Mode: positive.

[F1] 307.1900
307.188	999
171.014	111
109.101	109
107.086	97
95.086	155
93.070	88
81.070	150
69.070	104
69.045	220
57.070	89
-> No annotation. RT = 149 s

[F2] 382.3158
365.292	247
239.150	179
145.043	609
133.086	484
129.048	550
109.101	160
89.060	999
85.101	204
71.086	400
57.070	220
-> Unassigned. RT = 150 s

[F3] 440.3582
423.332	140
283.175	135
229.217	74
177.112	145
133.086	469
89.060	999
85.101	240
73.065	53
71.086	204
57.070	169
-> [M+NH4]+ of C22H46O7; a weak lead is CCCCCCCCCCOCCOCCOCCOCCOCCOCCO or something close to it. Class: Organooxygen compounds. (p = 0.53). RT = 154 s.
Peak assignments: 57.070 = C4H9+; 71.086 = C5H11+; 73.065 = C4H9O+; 85.101 = C6H13+; 89.060 = C4H9O2+; 133.086 = C6H13O3+; 177.112 = C8H17O4+; 229.217 = C14H29O2+; 283.175 = C12H27O7+; 423.332 = C22H47O7+ loss of NH3
Ranked candidates for C22H46O7 [M+NH4]+: CCCCCCCCCCOCCOCCOCCOCCOCCOCCO, p=0.38; CC(C)CCCCCCCOCCOCCOCCOCCOCCOCCO, p=0.06; not listed, p=0.56

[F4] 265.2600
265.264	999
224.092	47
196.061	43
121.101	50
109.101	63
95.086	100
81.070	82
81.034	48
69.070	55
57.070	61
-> Not annotated. RT = 148 s

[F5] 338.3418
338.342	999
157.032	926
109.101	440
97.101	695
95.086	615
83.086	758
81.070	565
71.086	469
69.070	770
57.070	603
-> The ion is C22H44NO+. (p = 1.00). RT = 156 s.
Peak assignments: 57.070 = C4H9+; 69.070 = C5H9+; 71.086 = C5H11+; 81.070 = C6H9+; 83.086 = C6H11+; 95.086 = C7H11+; 97.101 = C7H13+; 109.101 = C8H13+; 338.342 = C22H44NO+ precursor

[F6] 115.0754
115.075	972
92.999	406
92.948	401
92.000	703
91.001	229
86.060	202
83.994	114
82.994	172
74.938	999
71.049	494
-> C6H11O2+; most likely C6H10O2 as [M+H]+. No structure assigned. Much of the strong signal is not assigned to this ion. RT = 151 s

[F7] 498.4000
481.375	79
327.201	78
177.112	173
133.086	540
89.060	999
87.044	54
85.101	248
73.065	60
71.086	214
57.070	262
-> [M+NH4]+ of C25H52O8; a weak lead is CCCCCCCCCCCOCCOCCOCCOCCOCCOCCOCCO or something close to it. Class: Organooxygen compounds. (p = 0.52). RT = 157 s.
Peak assignments: 57.070 = C4H9+; 71.086 = C5H11+; 73.065 = C4H9O+; 85.101 = C6H13+; 87.044 = C4H7O2+; 89.060 = C4H9O2+; 133.086 = C6H13O3+; 177.112 = C8H17O4+; 327.201 = C14H31O8+; 481.375 = C25H53O8+ loss of NH3
Ranked candidates for C25H52O8 [M+NH4]+: CCCCCCCCCCOCC(C)OCCOCCOCCOCCOCCOCCO, p=0.30; CCCCCCCCCCCOCCOCCOCCOCCOCCOCCOCCO, p=0.12; not listed, p=0.58

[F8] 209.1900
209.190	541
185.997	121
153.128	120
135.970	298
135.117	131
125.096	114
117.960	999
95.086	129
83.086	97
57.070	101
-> Ion formula probably C14H25O+. Much of the strong signal is not assigned to this ion. RT = 145 s

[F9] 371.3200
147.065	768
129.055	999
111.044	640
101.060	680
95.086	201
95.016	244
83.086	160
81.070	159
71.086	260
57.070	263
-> No annotation. RT = 147 s

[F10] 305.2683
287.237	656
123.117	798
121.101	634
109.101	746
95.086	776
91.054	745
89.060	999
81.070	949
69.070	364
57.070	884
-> Ion formula probably C17H37O4+. The call may need more than this one scan. (p = 0.74). RT = 159 s.
Peak assignments: 57.070 = C4H9+; 69.070 = C5H9+; 81.070 = C6H9+; 91.054 = C7H7+; 95.086 = C7H11+; 109.101 = C8H13+; 121.101 = C9H13+; 123.117 = C9H15+

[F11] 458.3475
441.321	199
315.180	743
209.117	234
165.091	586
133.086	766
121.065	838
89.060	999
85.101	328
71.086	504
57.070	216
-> [M+NH4]+ of C25H44O6; a weak lead is CCCCCCCCCc1ccc(OCCOCCOCCOCCOCCO)cc1 or something close to it. Class: Benzene and substituted derivatives. (p = 0.51). RT = 159 s.
Peak assignments: 57.070 = C4H9+; 71.086 = C5H11+; 85.101 = C6H13+; 121.065 = C8H9O+; 165.091 = C10H13O2+; 209.117 = C12H17O3+; 315.180 = C16H27O6+; 441.321 = C25H45O6+ loss of NH3
Ranked candidates for C25H44O6 [M+NH4]+: CCCCCCC(C)(C)c1ccc(OCCOCCOCCOCCOCCO)cc1, p=0.28; CCCCCCCCCc1ccc(OCCOCCOCCOCCOCCO)cc1, p=0.14; not listed, p=0.58

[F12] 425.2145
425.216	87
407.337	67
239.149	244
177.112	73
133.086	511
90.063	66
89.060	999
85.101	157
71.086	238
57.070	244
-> Formula candidates: C20H34NaO8+, score 0.16. RT = 160 s

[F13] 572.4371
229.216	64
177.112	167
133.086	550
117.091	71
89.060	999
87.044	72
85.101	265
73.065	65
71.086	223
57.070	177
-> [M+NH4]+ of C28H58O10; a weak lead is CCCCCCCCCCOCCOCCOCCOCCOCCOCCOCCOCCOCCO or something close to it. Class: Organooxygen compounds. (p = 0.54). RT = 153 s.
Peak assignments: 57.070 = C4H9+; 71.086 = C5H11+; 73.065 = C4H9O+; 85.101 = C6H13+; 87.044 = C4H7O2+; 89.060 = C4H9O2+; 117.091 = C6H13O2+; 133.086 = C6H13O3+; 177.112 = C8H17O4+; 229.216 = C14H29O2+
Ranked candidates for C28H58O10 [M+NH4]+: CCCCCCCCCCOCCOCCOCCOCCOCCOCCOCCOCCOCCO, p=0.54; CC(C)CCCCCCCOCCOCCOCCOCCOCCOCCOCCOCCOCCO, p=0.04; not listed, p=0.42

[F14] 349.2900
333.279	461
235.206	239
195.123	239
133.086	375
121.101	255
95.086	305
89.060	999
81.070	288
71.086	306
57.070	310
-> No confident match or formula. RT = 158 s

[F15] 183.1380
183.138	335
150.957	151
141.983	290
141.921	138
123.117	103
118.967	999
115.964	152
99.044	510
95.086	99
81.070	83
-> C11H19O2+; most likely C11H18O2 as [M+H]+. No structure assigned. Much of the strong signal is not assigned to this ion. RT = 144 s

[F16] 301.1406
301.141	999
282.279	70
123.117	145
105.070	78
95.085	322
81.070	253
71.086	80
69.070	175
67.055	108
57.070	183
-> Ion formula probably C16H22NaO4+. (p = 0.72). RT = 157 s.
Peak assignments: 57.070 = C4H9+; 67.055 = C5H7+; 69.070 = C5H9+; 71.086 = C5H11+; 81.070 = C6H9+; 95.085 = C7H11+; 105.070 = C8H9+; 123.117 = C9H15+; 301.141 = C16H22NaO4+ precursor

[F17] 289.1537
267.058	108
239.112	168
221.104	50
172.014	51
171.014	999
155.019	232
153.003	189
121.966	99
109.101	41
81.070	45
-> Ion formula probably C12H27NaO4P+. The call may need more than this one scan. Much of the strong signal is not assigned to this ion. RT = 153 s

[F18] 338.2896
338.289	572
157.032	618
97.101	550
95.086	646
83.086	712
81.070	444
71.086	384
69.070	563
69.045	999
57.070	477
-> The ion is C17H40NO5+. This ion alone may not settle the call. (p = 0.93). RT = 151 s.
Peak assignments: 57.070 = C4H9+; 69.070 = C5H9+; 71.086 = C5H11+; 81.070 = C6H9+; 83.086 = C6H11+; 95.086 = C7H11+; 97.101 = C7H13+; 338.289 = C17H40NO5+ precursor

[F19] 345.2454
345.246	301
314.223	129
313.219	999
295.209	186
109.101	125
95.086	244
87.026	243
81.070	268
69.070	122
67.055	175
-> Formula candidates: C19H37O3S+, score 0.43. Losses from the precursor: CH4O to 313.219. RT = 154 s

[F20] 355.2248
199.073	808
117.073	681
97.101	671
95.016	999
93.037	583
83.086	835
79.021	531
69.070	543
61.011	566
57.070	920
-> No annotation. RT = 154 s

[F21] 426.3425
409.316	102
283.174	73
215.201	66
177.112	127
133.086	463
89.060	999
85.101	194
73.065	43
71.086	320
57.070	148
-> [M+NH4]+ of C21H44O7; a weak lead is CCCCCCCCCOCCOCCOCCOCCOCCOCCO or something close to it. Class: Organooxygen compounds. (p = 0.51). RT = 149 s.
Peak assignments: 57.070 = C4H9+; 71.086 = C5H11+; 73.065 = C4H9O+; 85.101 = C6H13+; 89.060 = C4H9O2+; 133.086 = C6H13O3+; 177.112 = C8H17O4+; 215.201 = C13H27O2+; 283.174 = C12H27O7+; 409.316 = C21H45O7+ loss of NH3
Ranked candidates for C21H44O7 [M+NH4]+: CCCCCCCCCOCCOCCOCCOCCOCCOCCO, p=0.37; CC(C)CCCCCCOCCOCCOCCOCCOCCOCCO (in silico), p=0.04; not listed, p=0.59

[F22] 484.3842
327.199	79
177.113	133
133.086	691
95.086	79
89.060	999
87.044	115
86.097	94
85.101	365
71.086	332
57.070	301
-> [M+NH4]+ of C24H50O8; a weak lead is CCCCCCCCCCOCCOCCOCCOCCOCCOCCOCCO or something close to it. Class: Organooxygen compounds. (p = 0.64). RT = 154 s.
Peak assignments: 57.070 = C4H9+; 71.086 = C5H11+; 85.101 = C6H13+; 87.044 = C4H7O2+; 89.060 = C4H9O2+; 95.086 = C7H11+; 133.086 = C6H13O3+; 177.113 = C8H17O4+
Ranked candidates for C24H50O8 [M+NH4]+: CCCCCCCCCCOCCOCCOCCOCCOCCOCCOCCO, p=0.64; not listed, p=0.36

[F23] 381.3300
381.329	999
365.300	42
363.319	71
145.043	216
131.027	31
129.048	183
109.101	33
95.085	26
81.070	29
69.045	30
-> Losses from the precursor: H2O to 363.319. RT = 145 s

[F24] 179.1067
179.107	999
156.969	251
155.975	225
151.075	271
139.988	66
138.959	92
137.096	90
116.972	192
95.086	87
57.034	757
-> C11H15O2+; most likely C11H14O2 as [M+H]+. No structure assigned. (p = 0.87). RT = 144 s.
Peak assignments: 57.034 = C3H5O+; 95.086 = C7H11+ loss of C4H4O2; 137.096 = C9H13O+ loss of C2H2O; 151.075 = C9H11O2+ loss of C2H4; 179.107 = C11H15O2+ precursor

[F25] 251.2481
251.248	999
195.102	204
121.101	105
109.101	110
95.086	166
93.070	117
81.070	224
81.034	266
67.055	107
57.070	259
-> Not annotated. RT = 146 s

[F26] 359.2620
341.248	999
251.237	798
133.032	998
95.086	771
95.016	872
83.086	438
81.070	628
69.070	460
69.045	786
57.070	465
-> Not annotated. RT = 146 s

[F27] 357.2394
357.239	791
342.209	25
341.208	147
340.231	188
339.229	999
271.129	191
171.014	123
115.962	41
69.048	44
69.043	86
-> Formula candidates: C21H34NaO3+, score 0.24. Losses from the precursor: H2O to 339.229. RT = 148 s

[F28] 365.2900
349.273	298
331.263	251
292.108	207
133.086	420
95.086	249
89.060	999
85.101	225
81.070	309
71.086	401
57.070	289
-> Formula candidates: C19H41O6+, score 0.27. RT = 150 s

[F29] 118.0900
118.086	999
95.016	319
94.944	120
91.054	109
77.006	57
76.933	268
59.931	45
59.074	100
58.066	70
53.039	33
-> Not annotated. RT = 152 s

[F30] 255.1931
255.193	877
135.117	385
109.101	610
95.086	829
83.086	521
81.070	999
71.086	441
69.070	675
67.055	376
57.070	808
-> Formula candidates: C13H28NaO3+, score 0.15. RT = 151 s

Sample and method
Acquired on: Q Exactive
Run type: blank
Method: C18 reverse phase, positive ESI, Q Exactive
Project: ABX 3D Mouse Plates 17-21
